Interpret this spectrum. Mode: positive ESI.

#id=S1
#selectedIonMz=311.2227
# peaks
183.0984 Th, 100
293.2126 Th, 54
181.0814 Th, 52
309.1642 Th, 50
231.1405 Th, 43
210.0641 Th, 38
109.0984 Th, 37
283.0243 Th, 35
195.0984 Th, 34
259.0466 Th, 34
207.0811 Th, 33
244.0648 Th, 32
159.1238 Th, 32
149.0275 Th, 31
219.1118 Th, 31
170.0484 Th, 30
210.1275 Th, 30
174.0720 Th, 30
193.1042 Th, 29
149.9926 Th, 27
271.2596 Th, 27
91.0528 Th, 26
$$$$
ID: Losses from the precursor: H2O to 293.2126. Tentative composition C18H31O4+. Some main peaks are unassigned, so the spectrum may be mixed. RT 99 s.

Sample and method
Listed for the study as a whole: Homo sapiens, environmental samples
MS platform: maXis
Preparation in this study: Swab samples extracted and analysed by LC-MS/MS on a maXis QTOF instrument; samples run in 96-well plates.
This injection: material: house wall surface
Data set: Amazon skin and environmental samples
